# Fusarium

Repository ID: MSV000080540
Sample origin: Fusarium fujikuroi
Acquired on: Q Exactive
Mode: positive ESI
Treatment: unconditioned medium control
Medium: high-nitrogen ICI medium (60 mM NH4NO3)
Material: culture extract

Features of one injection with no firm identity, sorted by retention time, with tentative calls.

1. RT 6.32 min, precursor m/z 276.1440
peak(57.0710, 12)[C4H9+] peak(69.0709, 11)[C5H9+] peak(71.0502, 13)[C4H7O+] peak(73.0658, 34)[C4H9O+] peak(76.0403, 25)[C2H6NO2+] peak(87.0449, 9)[C4H7O2+] peak(97.0658, 14)[C6H9O+] peak(101.0241, 21)[C4H5O3+] peak(101.0605, 29)[C5H9O2+] peak(105.0704, 9)[C8H9+] peak(111.0446, 28)[C6H7O2+] peak(113.0603, 12)[C6H9O2+] peak(115.0394, 19)[C5H7O3+] peak(115.0757, 43)[C6H11O2+] peak(117.0551, 21)[C5H9O3+] peak(125.0602, 13)[C7H9O2+] peak(129.0551, 100)[C6H9O3+] peak(143.0340, 10)[C6H7O4+] peak(143.0706, 72) peak(147.0327, 12)[C8H5NO2+•] peak(171.0291, 12) peak(175.1120, 74) peak(191.0231, 13) peak(199.0968, 15)[C10H15O4+ (C2H7NO2 lost)] peak(209.0338, 9) peak(213.1122, 21)[C11H17O4+ (CH5NO2 lost)] peak(222.0762, 12) peak(243.1226, 19).
Annotation: Best ion formula, uncertain: C12H22NO6+. This spectrum alone may not be enough to confirm it. Estimated probability 0.73.

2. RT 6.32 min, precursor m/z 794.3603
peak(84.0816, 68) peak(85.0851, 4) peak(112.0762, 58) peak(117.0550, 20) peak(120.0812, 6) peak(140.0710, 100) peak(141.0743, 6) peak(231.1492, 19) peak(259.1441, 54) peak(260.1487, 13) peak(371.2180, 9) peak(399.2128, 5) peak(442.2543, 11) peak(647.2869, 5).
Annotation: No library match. Formula: undetermined. Low-mass fragments fit 140.0710 C7H10NO2+, 120.0812 C8H10N+, 117.0550 C5H9O3+, 112.0762 C6H10NO+, 84.0816 C5H10N+.

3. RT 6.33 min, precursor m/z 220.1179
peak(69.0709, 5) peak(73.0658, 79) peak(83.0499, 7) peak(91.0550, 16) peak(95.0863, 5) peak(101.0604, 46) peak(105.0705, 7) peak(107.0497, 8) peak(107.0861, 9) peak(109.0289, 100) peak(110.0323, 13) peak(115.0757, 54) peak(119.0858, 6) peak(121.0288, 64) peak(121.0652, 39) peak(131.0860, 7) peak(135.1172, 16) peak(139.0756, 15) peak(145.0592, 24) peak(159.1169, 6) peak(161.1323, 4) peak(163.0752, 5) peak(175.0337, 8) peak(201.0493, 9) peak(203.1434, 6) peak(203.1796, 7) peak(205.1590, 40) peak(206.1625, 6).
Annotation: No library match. Formula: undetermined. Low-mass fragments fit 131.0860 C10H11+, 115.0757 C6H11O2+, 107.0861 C8H11+, 105.0705 C8H9+, 101.0604 C5H9O2+, 95.0863 C7H11+, 91.0550 C7H7+, 83.0499 C5H7O+, 73.0658 C4H9O+.

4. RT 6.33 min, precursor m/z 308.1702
peak(57.0346, 7)[C3H5O+] peak(69.0709, 52)[C5H9+] peak(71.0865, 11)[C5H11+] peak(73.0658, 21)[C4H9O+] peak(86.0972, 8) peak(87.0813, 6)[C5H11O+] peak(95.0864, 6)[C7H11+] peak(101.0604, 15)[C5H9O2+] peak(105.0705, 15)[C8H9+] peak(113.0965, 5)[C7H13O+] peak(115.0758, 44)[C6H11O2+] peak(116.0791, 7) peak(117.0550, 77)[C5H9O3+] peak(118.0585, 5) peak(121.0287, 9)[C7H5O2+] peak(129.0915, 10)[C7H13O2+] peak(135.0656, 30)[C5H11O4+] peak(143.0706, 15) peak(151.0503, 100) peak(157.0860, 95)[C8H13O3+] peak(158.0894, 9) peak(159.0653, 12)[C7H11O4+] peak(173.0448, 6) peak(176.0446, 10) peak(179.0454, 86) peak(263.0815, 9) peak(273.1331, 13)[C13H21O6+ (H2O + NH3 lost)] peak(281.0922, 10).
Annotation: Best ion formula, uncertain: C13H26NO7+. This ion alone may not settle the call. Estimated probability 0.66.

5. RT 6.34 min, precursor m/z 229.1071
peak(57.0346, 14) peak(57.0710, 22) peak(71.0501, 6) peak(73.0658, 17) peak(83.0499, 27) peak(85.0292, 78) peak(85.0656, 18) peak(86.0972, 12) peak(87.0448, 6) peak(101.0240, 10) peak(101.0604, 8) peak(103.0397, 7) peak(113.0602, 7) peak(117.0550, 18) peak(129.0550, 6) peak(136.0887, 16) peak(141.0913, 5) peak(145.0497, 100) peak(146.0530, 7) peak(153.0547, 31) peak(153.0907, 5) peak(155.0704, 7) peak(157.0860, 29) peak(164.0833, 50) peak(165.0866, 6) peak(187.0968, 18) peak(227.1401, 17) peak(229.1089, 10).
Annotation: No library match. Formula: undetermined. Mass differences fit C2H2O to 187.0968, C6H10O4 to 83.0499. Low-mass fragments fit 129.0550 C6H9O3+, 117.0550 C5H9O3+, 113.0602 C6H9O2+, 103.0397 C4H7O3+, 101.0604 C5H9O2+, 101.0240 C4H5O3+, 87.0448 C4H7O2+, 86.0972 C5H12N+, 85.0656 C5H9O+, 85.0292 C4H5O2+, 83.0499 C5H7O+, 73.0658 C4H9O+, 71.0501 C4H7O+.

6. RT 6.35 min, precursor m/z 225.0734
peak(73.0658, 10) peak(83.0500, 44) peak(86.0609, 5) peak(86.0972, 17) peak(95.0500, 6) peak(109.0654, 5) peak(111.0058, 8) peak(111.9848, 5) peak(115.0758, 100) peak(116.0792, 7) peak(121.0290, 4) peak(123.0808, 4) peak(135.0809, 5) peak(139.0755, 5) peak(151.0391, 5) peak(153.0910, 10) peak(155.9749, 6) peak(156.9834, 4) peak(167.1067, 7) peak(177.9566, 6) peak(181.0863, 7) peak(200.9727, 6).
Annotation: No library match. Formula: undetermined. Low-mass fragments fit 115.0758 C6H11O2+, 109.0654 C7H9O+, 95.0500 C6H7O+, 83.0500 C5H7O+, 73.0658 C4H9O+.

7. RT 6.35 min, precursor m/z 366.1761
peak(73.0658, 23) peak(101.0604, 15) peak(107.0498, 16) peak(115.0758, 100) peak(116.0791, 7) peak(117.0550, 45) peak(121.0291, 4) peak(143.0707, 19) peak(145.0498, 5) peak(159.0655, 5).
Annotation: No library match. Candidate ion formulas, none certain: C15H28NO9+ (score 0.63, explains 81%). Top candidate: [M+NH4]+ of C15H24O9. If C15H28NO9+: main product ions: 159.0655 C7H11O4+, 145.0498 C6H9O4+, 121.0291 C7H5O2+, 117.0550 C5H9O3+, 115.0758 C6H11O2+, 107.0498 C7H7O+, 101.0604 C5H9O2+, 73.0658 C4H9O+.

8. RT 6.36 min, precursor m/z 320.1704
peak(57.0346, 5)[C3H5O+] peak(69.0709, 12)[C5H9+] peak(71.0501, 4)[C4H7O+] peak(73.0658, 17)[C4H9O+] peak(85.0293, 6)[C4H5O2+] peak(87.0450, 4)[C4H7O2+] peak(89.0606, 6)[C4H9O2+] peak(101.0240, 6)[C4H5O3+] peak(101.0605, 16)[C5H9O2+] peak(105.0706, 11)[C8H9+] peak(111.0446, 8)[C6H7O2+] peak(115.0758, 49)[C6H11O2+] peak(117.0550, 30)[C5H9O3+] peak(121.0654, 8)[C8H9O+] peak(125.0604, 5)[C7H9O2+] peak(129.0551, 36)[C6H9O3+] peak(143.0706, 100) peak(144.0739, 4) peak(145.0500, 8)[C6H9O4+] peak(145.0862, 30)[C7H13O3+] peak(157.0860, 13)[C8H13O3+] peak(171.0654, 11)[C8H11O4+] peak(229.0701, 4) peak(287.1126, 5).
Annotation: Ion C14H26NO7+, likely [M+NH4]+ of C14H22O7; structure open. This scan alone may not settle the call. Estimated probability 0.78.

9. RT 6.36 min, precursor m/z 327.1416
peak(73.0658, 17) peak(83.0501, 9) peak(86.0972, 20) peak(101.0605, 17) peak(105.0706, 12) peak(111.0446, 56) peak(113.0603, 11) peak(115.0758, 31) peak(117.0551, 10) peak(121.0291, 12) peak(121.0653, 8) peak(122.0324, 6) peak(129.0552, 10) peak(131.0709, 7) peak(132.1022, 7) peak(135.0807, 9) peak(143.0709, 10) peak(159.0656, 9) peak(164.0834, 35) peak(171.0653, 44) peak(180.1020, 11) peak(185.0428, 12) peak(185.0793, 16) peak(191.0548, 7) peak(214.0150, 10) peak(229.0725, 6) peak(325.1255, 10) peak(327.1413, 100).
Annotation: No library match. Formula: undetermined. Low-mass fragments fit 135.0807 C9H11O+, 132.1022 C6H14NO2+, 131.0709 C6H11O3+, 129.0552 C6H9O3+, 121.0653 C8H9O+, 117.0551 C5H9O3+, 115.0758 C6H11O2+, 113.0603 C6H9O2+, 111.0446 C6H7O2+, 105.0706 C8H9+, 101.0605 C5H9O2+, 86.0972 C5H12N+, 83.0501 C5H7O+.

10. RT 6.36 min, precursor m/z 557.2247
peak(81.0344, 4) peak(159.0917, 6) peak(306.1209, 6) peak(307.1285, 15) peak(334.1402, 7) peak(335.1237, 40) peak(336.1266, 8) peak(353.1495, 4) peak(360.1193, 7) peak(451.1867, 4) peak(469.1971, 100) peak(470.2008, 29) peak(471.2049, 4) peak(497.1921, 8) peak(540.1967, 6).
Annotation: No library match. Candidate ion formulas, none certain: C27H33N4O9+ (score 0.12, explains 95%). Low-mass fragments fit 159.0917 C10H11N2+.

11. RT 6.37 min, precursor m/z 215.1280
peak(57.0346, 11)[C3H5O+] peak(69.0709, 10)[C5H9+] peak(71.0501, 18)[C4H7O+] peak(73.0658, 28)[C4H9O+] peak(83.0500, 11)[C5H7O+] peak(85.0292, 6)[C4H5O2+] peak(86.0973, 8) peak(87.0449, 66)[C4H7O2+] peak(99.0449, 12)[C5H7O2+] peak(101.0240, 13)[C4H5O3+] peak(101.0604, 64)[C5H9O2+] peak(107.0863, 7)[C8H11+] peak(109.0289, 100)[C6H5O2+] peak(111.0446, 7)[C6H7O2+] peak(115.0394, 89)[C5H7O3+] peak(115.0758, 76)[C6H11O2+] peak(117.0550, 20)[C5H9O3+ (C6H10O lost)] peak(127.0758, 7)[C7H11O2+ (C4H8O2 lost)] peak(129.0552, 11)[C6H9O3+ (C5H10O lost)] peak(139.0757, 16)[C8H11O2+ (C3H8O2 lost)] peak(143.0622, 17) peak(143.0708, 87) peak(144.0741, 8) peak(145.0498, 35)[C6H9O4+ (C5H10 lost)] peak(173.0357, 9) peak(173.0811, 20)[C8H13O4+ (C3H6 lost)] peak(199.0521, 10) peak(215.1282, 55)[precursor].
Annotation: Best ion formula, uncertain: C11H19O4+. This spectrum alone may not be enough to confirm it. Estimated probability 0.81.

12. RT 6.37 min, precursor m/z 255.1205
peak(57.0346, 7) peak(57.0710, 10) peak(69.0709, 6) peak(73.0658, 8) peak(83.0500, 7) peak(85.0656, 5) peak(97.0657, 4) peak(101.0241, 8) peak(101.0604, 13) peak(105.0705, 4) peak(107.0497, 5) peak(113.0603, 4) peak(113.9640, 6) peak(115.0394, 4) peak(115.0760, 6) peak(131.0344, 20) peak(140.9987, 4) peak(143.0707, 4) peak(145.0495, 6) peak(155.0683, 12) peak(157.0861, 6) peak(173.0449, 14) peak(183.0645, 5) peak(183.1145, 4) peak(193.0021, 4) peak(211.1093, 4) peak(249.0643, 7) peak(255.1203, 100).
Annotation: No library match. Formula: undetermined. Low-mass fragments fit 115.0760 C6H11O2+, 115.0394 C5H7O3+, 113.0603 C6H9O2+, 105.0705 C8H9+, 101.0604 C5H9O2+, 101.0241 C4H5O3+, 97.0657 C6H9O+, 85.0656 C5H9O+, 83.0500 C5H7O+, 73.0658 C4H9O+.

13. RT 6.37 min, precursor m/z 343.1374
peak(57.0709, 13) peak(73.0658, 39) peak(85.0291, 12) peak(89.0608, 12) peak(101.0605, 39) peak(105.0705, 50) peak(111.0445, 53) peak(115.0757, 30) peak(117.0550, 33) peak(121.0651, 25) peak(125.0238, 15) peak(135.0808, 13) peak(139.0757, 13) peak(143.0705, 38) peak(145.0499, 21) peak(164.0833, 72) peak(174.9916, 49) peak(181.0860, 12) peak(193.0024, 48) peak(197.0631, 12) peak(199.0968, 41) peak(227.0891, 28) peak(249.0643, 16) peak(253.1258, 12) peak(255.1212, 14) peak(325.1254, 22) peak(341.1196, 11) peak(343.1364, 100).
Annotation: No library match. Formula: undetermined. Mass differences fit C6H10O5 to 181.0860. Low-mass fragments fit 135.0808 C9H11O+, 125.0238 C6H5O3+, 121.0651 C8H9O+, 117.0550 C5H9O3+, 115.0757 C6H11O2+, 111.0445 C6H7O2+, 105.0705 C8H9+, 101.0605 C5H9O2+, 85.0291 C4H5O2+.

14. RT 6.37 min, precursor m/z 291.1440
peak(55.0553, 8)[C4H7+] peak(69.0709, 11)[C5H9+] peak(73.0658, 8)[C4H9O+] peak(89.0242, 18)[C3H5O3+] peak(97.1020, 100)[C7H13+] peak(98.1052, 9) peak(101.0604, 9)[C5H9O2+] peak(105.0705, 6)[C8H9+] peak(115.0757, 14)[C6H11O2+] peak(115.1122, 13)[C7H15O+] peak(117.0550, 22)[C5H9O3+] peak(121.0288, 10)[C7H5O2+] peak(143.0706, 7) peak(172.0970, 9) peak(175.1331, 44)[C9H19O3+] peak(176.1367, 5) peak(193.0865, 6)[C11H13O3+ (C2H10O4 lost)].
Annotation: Ion C13H23O7+, likely [M+H]+ of C13H22O7; structure open. Estimated probability 0.77.

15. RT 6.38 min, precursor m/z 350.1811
peak(57.0345, 10)[C3H5O+] peak(71.0501, 7)[C4H7O+] peak(73.0658, 24)[C4H9O+] peak(83.0500, 8)[C5H7O+] peak(85.0656, 8)[C5H9O+] peak(97.1020, 15)[C7H13+] peak(99.0448, 8)[C5H7O2+] peak(101.0604, 24)[C5H9O2+] peak(103.0396, 43)[C4H7O3+] peak(105.0703, 8)[C8H9+] peak(107.0497, 7)[C7H7O+] peak(111.0445, 24)[C6H7O2+] peak(113.0601, 7)[C6H9O2+] peak(115.0758, 95)[C6H11O2+] peak(117.0550, 56)[C5H9O3+] peak(120.0810, 8) peak(129.0551, 95)[C6H9O3+] peak(129.0916, 8)[C7H13O2+] peak(143.0706, 55) peak(145.0498, 27)[C6H9O4+] peak(159.0651, 12)[C7H11O4+] peak(171.1019, 7)[C9H15O3+] peak(173.0813, 8)[C8H13O4+] peak(187.0608, 9)[C8H11O5+] peak(187.0968, 100)[C9H15O4+] peak(188.1000, 12) peak(203.0910, 11)[C9H15O5+] peak(315.1442, 25)[C15H23O7+ (H2O + NH3 lost)].
Annotation: Best ion formula, uncertain: C15H28NO8+. Estimated probability 0.75.
